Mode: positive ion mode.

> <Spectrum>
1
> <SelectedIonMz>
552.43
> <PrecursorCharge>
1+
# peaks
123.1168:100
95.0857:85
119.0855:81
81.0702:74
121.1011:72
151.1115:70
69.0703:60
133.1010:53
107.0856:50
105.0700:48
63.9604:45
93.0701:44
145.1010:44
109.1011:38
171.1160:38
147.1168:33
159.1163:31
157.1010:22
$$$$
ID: Low-mass fragments fit 157.1010 C12H13+, 123.1168 C9H15+, 119.0855 C9H11+, 109.1011 C8H13+, 107.0856 C8H11+, 105.0700 C8H9+, 95.0857 C7H11+, 93.0701 C7H9+, 81.0702 C6H9+, 69.0703 C5H9+. Retention 591 s.

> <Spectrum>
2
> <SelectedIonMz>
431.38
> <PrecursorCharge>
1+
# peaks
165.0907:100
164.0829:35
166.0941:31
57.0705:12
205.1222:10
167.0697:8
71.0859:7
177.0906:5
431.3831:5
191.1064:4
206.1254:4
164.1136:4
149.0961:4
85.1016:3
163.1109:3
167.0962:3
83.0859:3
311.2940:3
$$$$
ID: Low-mass fragments fit 71.0859 C5H11+, 57.0705 C4H9+. Retention 591 s.

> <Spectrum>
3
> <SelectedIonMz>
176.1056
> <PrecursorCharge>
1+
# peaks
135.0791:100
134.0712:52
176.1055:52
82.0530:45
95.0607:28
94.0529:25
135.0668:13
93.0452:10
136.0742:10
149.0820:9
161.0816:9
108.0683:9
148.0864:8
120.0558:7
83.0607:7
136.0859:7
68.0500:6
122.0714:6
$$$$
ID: Low-mass fragments fit 148.0864 C8H10N3+, 135.0668 C6H7N4+, 134.0712 C7H8N3+, 122.0714 C6H8N3+, 120.0558 C6H6N3+, 68.0500 C4H6N+. Retention 592 s.

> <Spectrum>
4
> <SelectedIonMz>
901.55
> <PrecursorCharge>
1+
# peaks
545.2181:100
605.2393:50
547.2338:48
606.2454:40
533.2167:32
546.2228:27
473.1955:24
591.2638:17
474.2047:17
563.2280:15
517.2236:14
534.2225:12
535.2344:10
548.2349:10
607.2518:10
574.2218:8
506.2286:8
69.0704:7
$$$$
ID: Low-mass fragments fit 69.0704 C5H9+. Retention 593 s.

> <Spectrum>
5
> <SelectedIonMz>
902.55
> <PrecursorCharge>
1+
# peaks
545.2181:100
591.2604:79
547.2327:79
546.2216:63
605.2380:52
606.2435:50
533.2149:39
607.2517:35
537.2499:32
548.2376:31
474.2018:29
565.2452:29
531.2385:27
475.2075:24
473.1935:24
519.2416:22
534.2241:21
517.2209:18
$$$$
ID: Ion formula probably C55H73N4O7+. What was isolated is the M+1 isotope of that ion. Retention 594 s.

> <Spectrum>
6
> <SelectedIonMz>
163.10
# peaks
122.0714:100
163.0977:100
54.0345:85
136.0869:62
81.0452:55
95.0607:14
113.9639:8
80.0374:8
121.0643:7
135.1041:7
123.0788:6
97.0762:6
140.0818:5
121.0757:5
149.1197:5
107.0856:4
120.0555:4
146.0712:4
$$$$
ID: Low-mass fragments fit 95.0607 C5H7N2+, 81.0452 C4H5N2+, 54.0345 C3H4N+. Retention 594 s.

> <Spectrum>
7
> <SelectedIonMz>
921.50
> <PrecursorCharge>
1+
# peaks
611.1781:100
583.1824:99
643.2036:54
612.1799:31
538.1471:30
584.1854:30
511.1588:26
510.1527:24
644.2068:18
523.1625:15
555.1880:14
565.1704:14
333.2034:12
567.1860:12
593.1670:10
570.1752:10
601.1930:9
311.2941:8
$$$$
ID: Unassigned. Retention 596 s.

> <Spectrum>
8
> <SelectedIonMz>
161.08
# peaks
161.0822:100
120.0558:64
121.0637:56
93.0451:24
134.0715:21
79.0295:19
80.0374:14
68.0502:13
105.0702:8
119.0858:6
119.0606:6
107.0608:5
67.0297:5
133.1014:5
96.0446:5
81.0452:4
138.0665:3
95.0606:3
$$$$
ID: Low-mass fragments fit 107.0608 C6H7N2+, 96.0446 C5H6NO+, 93.0451 C5H5N2+, 81.0452 C4H5N2+, 79.0295 C4H3N2+, 68.0502 C4H6N+, 67.0297 C3H3N2+. Retention 596 s.

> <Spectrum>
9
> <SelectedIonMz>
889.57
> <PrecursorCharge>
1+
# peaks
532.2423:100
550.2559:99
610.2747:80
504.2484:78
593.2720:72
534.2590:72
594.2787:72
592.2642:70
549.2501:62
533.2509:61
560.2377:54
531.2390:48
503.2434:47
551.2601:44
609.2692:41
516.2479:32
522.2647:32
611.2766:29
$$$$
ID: Unassigned. Retention 596 s.

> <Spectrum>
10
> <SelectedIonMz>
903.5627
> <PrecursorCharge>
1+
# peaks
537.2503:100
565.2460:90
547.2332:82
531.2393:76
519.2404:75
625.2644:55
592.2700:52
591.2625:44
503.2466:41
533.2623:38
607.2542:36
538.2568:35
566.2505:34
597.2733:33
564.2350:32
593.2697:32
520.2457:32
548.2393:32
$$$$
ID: Unassigned. Retention 597 s.

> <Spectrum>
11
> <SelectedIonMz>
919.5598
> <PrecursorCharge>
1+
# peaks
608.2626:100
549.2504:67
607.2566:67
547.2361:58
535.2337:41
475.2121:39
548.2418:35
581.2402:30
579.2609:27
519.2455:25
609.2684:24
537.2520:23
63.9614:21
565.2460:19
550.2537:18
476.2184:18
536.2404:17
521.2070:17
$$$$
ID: Not annotated. Retention 597 s.

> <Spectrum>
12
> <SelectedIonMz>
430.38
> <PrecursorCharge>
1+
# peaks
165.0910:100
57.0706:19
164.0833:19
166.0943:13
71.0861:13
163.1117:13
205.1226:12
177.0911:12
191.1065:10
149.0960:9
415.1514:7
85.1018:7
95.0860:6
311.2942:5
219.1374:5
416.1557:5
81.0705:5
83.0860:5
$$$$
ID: Low-mass fragments fit 163.1117 C11H15O+, 149.0960 C10H13O+, 95.0860 C7H11+, 85.1018 C6H13+, 81.0705 C6H9+, 71.0861 C5H11+. Retention 598 s.

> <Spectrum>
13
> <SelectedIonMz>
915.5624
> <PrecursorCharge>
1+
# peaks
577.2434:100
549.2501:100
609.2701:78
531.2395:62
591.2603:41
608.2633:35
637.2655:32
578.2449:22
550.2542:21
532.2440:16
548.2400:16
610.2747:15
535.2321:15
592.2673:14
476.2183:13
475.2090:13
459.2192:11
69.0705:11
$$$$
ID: Low-mass fragments fit 69.0705 C5H9+. Retention 598 s.

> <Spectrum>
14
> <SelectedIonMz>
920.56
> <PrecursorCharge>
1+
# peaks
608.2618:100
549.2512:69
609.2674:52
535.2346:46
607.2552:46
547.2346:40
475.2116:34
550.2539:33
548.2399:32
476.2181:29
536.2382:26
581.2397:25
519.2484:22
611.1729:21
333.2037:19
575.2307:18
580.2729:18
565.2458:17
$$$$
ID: Ion C55H75N4O8+, likely [M+H]+ of C55H74N4O8; structure open. What was isolated is the M+1 isotope of that ion. Retention 598 s.

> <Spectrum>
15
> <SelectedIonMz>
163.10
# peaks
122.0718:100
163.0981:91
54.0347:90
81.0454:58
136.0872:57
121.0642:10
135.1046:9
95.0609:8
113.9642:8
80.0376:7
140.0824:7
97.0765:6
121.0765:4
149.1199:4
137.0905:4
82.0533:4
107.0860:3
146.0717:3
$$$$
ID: Low-mass fragments fit 136.0872 C7H10N3+, 95.0609 C5H7N2+, 81.0454 C4H5N2+. Retention 598 s.

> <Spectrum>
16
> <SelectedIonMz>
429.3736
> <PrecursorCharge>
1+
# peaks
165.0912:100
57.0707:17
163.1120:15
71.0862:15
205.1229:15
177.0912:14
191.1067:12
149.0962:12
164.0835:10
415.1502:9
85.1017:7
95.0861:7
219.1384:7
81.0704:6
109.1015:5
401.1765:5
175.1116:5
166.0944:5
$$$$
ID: Low-mass fragments fit 163.1120 C11H15O+, 149.0962 C10H13O+, 109.1015 C8H13+, 95.0861 C7H11+, 85.1017 C6H13+, 81.0704 C6H9+, 71.0862 C5H11+. Retention 598 s.

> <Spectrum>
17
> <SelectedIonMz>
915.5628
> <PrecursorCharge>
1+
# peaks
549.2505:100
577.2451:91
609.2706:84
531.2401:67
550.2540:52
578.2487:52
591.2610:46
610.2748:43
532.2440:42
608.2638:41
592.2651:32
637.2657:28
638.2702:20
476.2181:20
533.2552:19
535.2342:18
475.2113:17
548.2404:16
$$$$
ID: Unassigned. Retention 600 s.

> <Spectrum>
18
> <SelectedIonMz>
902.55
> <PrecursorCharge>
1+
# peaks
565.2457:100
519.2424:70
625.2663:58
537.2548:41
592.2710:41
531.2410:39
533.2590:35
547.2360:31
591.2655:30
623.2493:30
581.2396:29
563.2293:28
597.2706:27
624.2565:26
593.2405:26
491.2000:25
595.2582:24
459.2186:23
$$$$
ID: Ion formula probably C55H73N4O7+. What was isolated is the M+1 isotope of that ion. Retention 600 s.

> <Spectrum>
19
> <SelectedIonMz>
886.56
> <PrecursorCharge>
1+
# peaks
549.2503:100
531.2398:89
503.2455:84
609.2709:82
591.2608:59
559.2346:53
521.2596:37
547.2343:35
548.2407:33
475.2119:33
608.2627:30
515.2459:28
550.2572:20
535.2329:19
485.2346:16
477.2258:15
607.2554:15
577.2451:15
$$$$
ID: Ion formula probably C55H73N4O6+. What was isolated is the M+1 isotope of that ion. Retention 601 s.

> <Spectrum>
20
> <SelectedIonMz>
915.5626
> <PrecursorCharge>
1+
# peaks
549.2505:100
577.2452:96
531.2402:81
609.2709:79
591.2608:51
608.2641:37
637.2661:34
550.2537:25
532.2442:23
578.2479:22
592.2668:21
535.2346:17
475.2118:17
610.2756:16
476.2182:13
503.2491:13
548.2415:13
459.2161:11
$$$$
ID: No annotation. Retention 601 s.

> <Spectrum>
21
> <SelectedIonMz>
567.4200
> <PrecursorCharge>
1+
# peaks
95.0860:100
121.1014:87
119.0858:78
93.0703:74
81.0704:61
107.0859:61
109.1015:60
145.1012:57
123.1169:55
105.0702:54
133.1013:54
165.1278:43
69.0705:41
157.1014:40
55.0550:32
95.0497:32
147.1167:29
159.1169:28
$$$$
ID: Low-mass fragments fit 165.1278 C11H17O+, 157.1014 C12H13+, 123.1169 C9H15+, 119.0858 C9H11+, 109.1015 C8H13+, 107.0859 C8H11+, 105.0702 C8H9+, 95.0860 C7H11+, 95.0497 C6H7O+, 93.0703 C7H9+, 81.0704 C6H9+, 69.0705 C5H9+. Retention 602 s.

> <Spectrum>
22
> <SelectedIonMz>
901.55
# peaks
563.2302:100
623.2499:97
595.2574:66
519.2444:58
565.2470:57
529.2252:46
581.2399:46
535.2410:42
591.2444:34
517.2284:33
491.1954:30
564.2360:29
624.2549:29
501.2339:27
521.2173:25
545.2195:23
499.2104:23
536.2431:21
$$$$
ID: Not annotated. Retention 602 s.

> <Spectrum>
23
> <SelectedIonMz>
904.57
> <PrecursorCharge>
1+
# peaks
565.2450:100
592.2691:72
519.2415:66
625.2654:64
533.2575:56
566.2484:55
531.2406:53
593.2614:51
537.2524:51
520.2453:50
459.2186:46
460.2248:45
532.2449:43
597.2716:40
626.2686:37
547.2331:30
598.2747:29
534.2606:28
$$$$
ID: Ion formula probably C55H75N4O7+. What was isolated is the M+1 isotope of that ion. Retention 603 s.

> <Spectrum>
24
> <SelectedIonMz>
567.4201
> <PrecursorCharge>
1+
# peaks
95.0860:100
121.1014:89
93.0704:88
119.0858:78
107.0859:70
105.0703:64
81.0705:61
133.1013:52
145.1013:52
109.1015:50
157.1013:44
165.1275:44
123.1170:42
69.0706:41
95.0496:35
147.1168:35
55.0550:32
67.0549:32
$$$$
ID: Low-mass fragments fit 165.1275 C11H17O+, 157.1013 C12H13+, 123.1170 C9H15+, 119.0858 C9H11+, 109.1015 C8H13+, 107.0859 C8H11+, 105.0703 C8H9+, 95.0860 C7H11+, 95.0496 C6H7O+, 93.0704 C7H9+, 81.0705 C6H9+, 69.0706 C5H9+, 67.0549 C5H7+. Retention 604 s.

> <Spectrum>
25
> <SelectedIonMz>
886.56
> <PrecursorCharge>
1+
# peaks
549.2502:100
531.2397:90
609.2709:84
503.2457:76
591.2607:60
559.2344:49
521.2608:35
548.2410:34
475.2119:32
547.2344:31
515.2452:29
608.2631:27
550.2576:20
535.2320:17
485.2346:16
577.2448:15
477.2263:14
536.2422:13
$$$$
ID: Ion C55H73N4O6+, likely [M+H]+ of C55H72N4O6; structure open. Class: Tetrapyrroles and derivatives. What was isolated is the M+1 isotope of that ion. Retention 604 s.

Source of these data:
Source: Euphorbiaceae
Instrument: Q-Exactive Plus
Study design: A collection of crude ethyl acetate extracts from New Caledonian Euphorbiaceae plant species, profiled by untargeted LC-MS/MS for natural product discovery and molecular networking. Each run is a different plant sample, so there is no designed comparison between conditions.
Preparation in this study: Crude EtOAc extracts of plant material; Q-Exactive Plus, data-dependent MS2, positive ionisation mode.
Extract: ethyl acetate
Setting: New Caledonia
Method: Q-Exactive Plus, ddMS2, positive mode
Material: plant crude extract
Study: New Caledonian Euphorbiaceae part1
Accession: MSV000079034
